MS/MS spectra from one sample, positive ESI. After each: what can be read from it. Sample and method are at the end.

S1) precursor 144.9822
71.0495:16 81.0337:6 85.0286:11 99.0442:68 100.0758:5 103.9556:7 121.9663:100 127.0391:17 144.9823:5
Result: Likely inorganic or metal-containing ion. This scan alone may not settle the call. Estimated probability 0.78. Retention time: 672 s.

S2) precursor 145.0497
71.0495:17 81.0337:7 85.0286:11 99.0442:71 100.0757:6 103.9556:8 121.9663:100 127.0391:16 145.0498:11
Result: Ion formula C6H9O4+; adduct and structure open. Estimated probability 1.00. Retention time: 673 s.
Peak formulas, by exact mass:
m/z 71.0495 C4H7O+ (C2H2O3 lost)
m/z 81.0337 C5H5O+ (CH2O2 + H2O lost)
m/z 85.0286 C4H5O2+ (C2H4O2 lost)
m/z 99.0442 C5H7O2+ (CH2O2 lost)
m/z 127.0391 C6H7O3+ (H2O lost)
m/z 145.0498 C6H9O4+ (precursor)

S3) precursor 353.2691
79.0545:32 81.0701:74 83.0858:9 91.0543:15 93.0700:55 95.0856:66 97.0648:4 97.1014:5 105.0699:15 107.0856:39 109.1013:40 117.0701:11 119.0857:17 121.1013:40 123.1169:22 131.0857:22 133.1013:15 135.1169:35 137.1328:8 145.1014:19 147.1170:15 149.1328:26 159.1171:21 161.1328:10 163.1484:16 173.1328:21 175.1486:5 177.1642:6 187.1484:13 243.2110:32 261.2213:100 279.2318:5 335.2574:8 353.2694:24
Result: Tentatively the lipid MG 18:3 (C21H36O4, [M+H]+). Estimated probability 0.57. Retention time: 674 s.
Peak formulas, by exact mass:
m/z 79.0545 C6H7+
m/z 81.0701 C6H9+
m/z 83.0858 C6H11+
m/z 91.0543 C7H7+
m/z 93.0700 C7H9+
m/z 95.0856 C7H11+
m/z 97.0648 C6H9O+
m/z 97.1014 C7H13+
m/z 105.0699 C8H9+
m/z 107.0856 C8H11+
m/z 109.1013 C8H13+
m/z 117.0701 C9H9+
m/z 119.0857 C9H11+
m/z 121.1013 C9H13+
m/z 123.1169 C9H15+
m/z 131.0857 C10H11+
m/z 133.1013 C10H13+
m/z 135.1169 C10H15+
m/z 137.1328 C10H17+
m/z 145.1014 C11H13+
m/z 147.1170 C11H15+
m/z 149.1328 C11H17+
m/z 159.1171 C12H15+
m/z 161.1328 C12H17+
m/z 163.1484 C12H19+
m/z 173.1328 C13H17+
m/z 175.1486 C13H19+
m/z 177.1642 C13H21+
m/z 187.1484 C14H19+
m/z 243.2110 C18H27+
m/z 261.2213 C18H29O+ (C3H8O3 lost)
m/z 279.2318 C18H31O2+ (C3H6O2 lost)
m/z 335.2574 C21H35O3+ (H2O lost)
m/z 353.2694 C21H37O4+ (precursor)

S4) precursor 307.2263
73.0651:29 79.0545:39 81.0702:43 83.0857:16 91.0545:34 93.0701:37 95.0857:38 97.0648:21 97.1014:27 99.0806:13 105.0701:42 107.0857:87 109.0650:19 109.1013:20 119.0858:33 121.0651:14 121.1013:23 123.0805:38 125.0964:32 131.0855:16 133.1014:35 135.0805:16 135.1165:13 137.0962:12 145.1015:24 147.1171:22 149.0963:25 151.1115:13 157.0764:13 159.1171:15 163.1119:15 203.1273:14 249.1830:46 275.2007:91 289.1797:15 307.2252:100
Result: Precursor loses CH4O to 275.2007. Small ions: 163.1119 C11H15O+, 159.1171 C12H15+, 149.0963 C10H13O+, 147.1171 C11H15+, 145.1015 C11H13+, 137.0962 C9H13O+, 135.1165 C10H15+, 135.0805 C9H11O+, 133.1014 C10H13+, 131.0855 C10H11+, 125.0964 C8H13O+, 123.0805 C8H11O+, 121.1013 C9H13+, 121.0651 C8H9O+, 119.0858 C9H11+, 109.1013 C8H13+, 109.0650 C7H9O+, 107.0857 C8H11+, 105.0701 C8H9+, 99.0806 C6H11O+, 97.1014 C7H13+, 97.0648 C6H9O+, 95.0857 C7H11+, 93.0701 C7H9+, 91.0545 C7H7+, 83.0857 C6H11+, 81.0702 C6H9+, 79.0545 C6H7+, 73.0651 C4H9O+. Possible markers: 91.0545 (benzyl or tropylium). Retention time: 677 s.

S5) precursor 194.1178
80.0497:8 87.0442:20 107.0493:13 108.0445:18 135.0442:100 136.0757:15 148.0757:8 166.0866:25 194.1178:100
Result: Ion C11H16NO2+, likely [M+H]+ of C11H15NO2; structure open. Estimated probability 0.85. Retention time: 679 s.
Peak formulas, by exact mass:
m/z 80.0497 C5H6N+
m/z 87.0442 C4H7O2+
m/z 107.0493 C7H7O+ (C4H9NO lost)
m/z 108.0445 C6H6NO+ (C5H10O lost)
m/z 135.0442 C8H7O2+ (C3H9N lost)
m/z 136.0757 C8H10NO+ (C3H6O lost)
m/z 148.0757 C9H10NO+ (C2H6O lost)
m/z 166.0866 C9H12NO2+ (C2H4 lost)
m/z 194.1178 C11H16NO2+ (precursor)
Structure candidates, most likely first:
isoproterenol, CC(C)NCC(O)c1ccc(O)c(O)c1 as [M+H-H2O]+, p=0.05
2-phenyl-2-(propylamino)acetic acid, CCCNC(C(=O)O)c1ccccc1 as [M+H]+, p=0.05
2-phenyl-2-(propan-2-ylamino)acetic acid, CC(C)NC(C(=O)O)c1ccccc1 as [M+H]+, p=0.03
none of these, p=0.87

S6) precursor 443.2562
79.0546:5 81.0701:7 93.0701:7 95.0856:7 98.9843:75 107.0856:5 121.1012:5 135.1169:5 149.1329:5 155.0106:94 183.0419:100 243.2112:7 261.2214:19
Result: Ion formula probably C23H40O6P+. Another ion of the same compound would help confirm this. Estimated probability 0.80. Retention time: 681 s.
Peak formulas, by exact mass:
m/z 79.0546 C6H7+
m/z 81.0701 C6H9+
m/z 93.0701 C7H9+
m/z 95.0856 C7H11+
m/z 98.9843 H4O4P+
m/z 107.0856 C8H11+
m/z 121.1012 C9H13+
m/z 135.1169 C10H15+
m/z 149.1329 C11H17+
m/z 155.0106 C3H8O5P+
m/z 183.0419 C5H12O5P+
m/z 243.2112 C18H27+
m/z 261.2214 C18H29O+

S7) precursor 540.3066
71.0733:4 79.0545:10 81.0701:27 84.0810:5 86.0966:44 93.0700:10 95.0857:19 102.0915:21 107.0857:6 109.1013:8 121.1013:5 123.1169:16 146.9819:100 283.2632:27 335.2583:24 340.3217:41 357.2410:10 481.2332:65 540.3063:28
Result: Likely the lipid LPC 18:3 (C26H48NO7P, [M+Na]+). Estimated probability 0.77. Retention time: 683 s.
Peak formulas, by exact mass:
m/z 79.0545 C6H7+
m/z 81.0701 C6H9+
m/z 84.0810 C5H10N+
m/z 86.0966 C5H12N+
m/z 93.0700 C7H9+
m/z 95.0857 C7H11+
m/z 102.0915 C5H12NO+
m/z 107.0857 C8H11+
m/z 109.1013 C8H13+
m/z 121.1013 C9H13+
m/z 123.1169 C9H15+
m/z 146.9819 C2H5NaO4P+
m/z 283.2632 C18H35O2+
m/z 335.2583 C21H35O3+
m/z 340.3217 C21H42NO2+
m/z 481.2332 C23H39NaO7P+ (C3H9N lost)
m/z 540.3063 C26H48NNaO7P+ (precursor)

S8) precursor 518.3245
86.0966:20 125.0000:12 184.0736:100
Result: Ion C26H49NO7P+, likely [M+H]+ of C26H48NO7P; structure open. Likely class: Glycerophospholipids. Estimated probability 0.78. Retention time: 683 s.
Peak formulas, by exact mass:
m/z 86.0966 C5H12N+
m/z 125.0000 C2H6O4P+
m/z 184.0736 C5H15NO4P+

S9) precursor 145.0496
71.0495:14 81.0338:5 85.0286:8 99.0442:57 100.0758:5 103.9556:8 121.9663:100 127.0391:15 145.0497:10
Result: Ion formula C6H9O4+; adduct and structure open. Much of the strong signal is not assigned to this ion. Retention time: 692 s.

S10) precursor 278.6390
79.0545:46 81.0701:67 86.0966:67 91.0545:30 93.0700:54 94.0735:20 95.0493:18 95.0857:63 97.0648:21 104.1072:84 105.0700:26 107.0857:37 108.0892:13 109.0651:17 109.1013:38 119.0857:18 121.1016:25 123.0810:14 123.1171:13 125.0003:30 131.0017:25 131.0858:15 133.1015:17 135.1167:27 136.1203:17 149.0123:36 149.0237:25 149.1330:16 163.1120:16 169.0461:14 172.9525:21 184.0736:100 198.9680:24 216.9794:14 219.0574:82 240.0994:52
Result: Unassigned. Retention time: 694 s.

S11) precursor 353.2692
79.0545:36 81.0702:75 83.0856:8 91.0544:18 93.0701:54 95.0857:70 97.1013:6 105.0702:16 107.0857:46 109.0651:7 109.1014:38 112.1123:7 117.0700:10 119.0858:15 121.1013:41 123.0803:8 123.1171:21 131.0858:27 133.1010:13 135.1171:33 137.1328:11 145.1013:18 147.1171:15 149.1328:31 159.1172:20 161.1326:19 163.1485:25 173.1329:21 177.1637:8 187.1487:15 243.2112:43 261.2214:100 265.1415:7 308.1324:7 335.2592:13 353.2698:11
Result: Tentatively the lipid MG 18:3 (C21H36O4, [M+H]+). Estimated probability 0.57. Retention time: 696 s.
Peak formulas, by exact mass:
m/z 79.0545 C6H7+
m/z 81.0702 C6H9+
m/z 83.0856 C6H11+
m/z 91.0544 C7H7+
m/z 93.0701 C7H9+
m/z 95.0857 C7H11+
m/z 97.1013 C7H13+
m/z 105.0702 C8H9+
m/z 107.0857 C8H11+
m/z 109.0651 C7H9O+
m/z 109.1014 C8H13+
m/z 117.0700 C9H9+
m/z 119.0858 C9H11+
m/z 121.1013 C9H13+
m/z 123.0803 C8H11O+
m/z 123.1171 C9H15+
m/z 131.0858 C10H11+
m/z 133.1010 C10H13+
m/z 135.1171 C10H15+
m/z 137.1328 C10H17+
m/z 145.1013 C11H13+
m/z 147.1171 C11H15+
m/z 149.1328 C11H17+
m/z 159.1172 C12H15+
m/z 161.1326 C12H17+
m/z 163.1485 C12H19+
m/z 173.1329 C13H17+
m/z 177.1637 C13H21+
m/z 187.1487 C14H19+
m/z 243.2112 C18H27+
m/z 261.2214 C18H29O+ (C3H8O3 lost)
m/z 335.2592 C21H35O3+ (H2O lost)
m/z 353.2698 C21H37O4+ (precursor)

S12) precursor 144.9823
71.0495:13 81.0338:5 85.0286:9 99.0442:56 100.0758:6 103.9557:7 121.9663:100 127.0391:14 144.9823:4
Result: Likely inorganic or metal-containing ion. This scan alone may not settle the call. Estimated probability 0.78. Retention time: 699 s.

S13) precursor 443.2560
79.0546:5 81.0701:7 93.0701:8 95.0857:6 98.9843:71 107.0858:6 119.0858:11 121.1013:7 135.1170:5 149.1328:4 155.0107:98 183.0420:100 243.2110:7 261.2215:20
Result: Ion formula probably C23H40O6P+. Another ion of the same compound would help confirm this. Estimated probability 0.88. Retention time: 701 s.
Peak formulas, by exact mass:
m/z 79.0546 C6H7+
m/z 81.0701 C6H9+
m/z 93.0701 C7H9+
m/z 95.0857 C7H11+
m/z 98.9843 H4O4P+
m/z 107.0858 C8H11+
m/z 119.0858 C9H11+
m/z 121.1013 C9H13+
m/z 135.1170 C10H15+
m/z 149.1328 C11H17+
m/z 155.0107 C3H8O5P+
m/z 183.0420 C5H12O5P+
m/z 243.2110 C18H27+
m/z 261.2215 C18H29O+

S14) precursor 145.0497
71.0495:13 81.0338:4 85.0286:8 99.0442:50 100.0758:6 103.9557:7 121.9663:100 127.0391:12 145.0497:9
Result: Ion formula C6H9O4+; adduct and structure open. Much of the strong signal is not assigned to this ion. Retention time: 702 s.

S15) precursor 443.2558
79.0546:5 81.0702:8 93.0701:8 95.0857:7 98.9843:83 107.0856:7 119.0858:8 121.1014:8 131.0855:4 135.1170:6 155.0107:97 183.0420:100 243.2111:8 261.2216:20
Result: Ranked ion formulas (unconfirmed): C23H40O6P+, score 0.74. The first would be C23H39O6P as [M+H]+. Under C23H40O6P+: peaks explained: 261.2216 C18H29O+, 243.2111 C18H27+, 183.0420 C5H12O5P+, 155.0107 C3H8O5P+, 135.1170 C10H15+, 131.0855 C10H11+, 121.1014 C9H13+, 119.0858 C9H11+, 107.0856 C8H11+, 98.9843 H4O4P+, 95.0857 C7H11+, 93.0701 C7H9+, 81.0702 C6H9+, 79.0546 C6H7+. Retention time: 710 s.

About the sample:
Organism or sample type: Solanum lycopersicum
Acquired on: Q Exactive
Material: Locular Tissue
Method: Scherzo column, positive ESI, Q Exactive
Extract: methanol-water (1:1)
Study: Tomato Endophyte Positive Mode
Keywords: Tomato, Endophyte
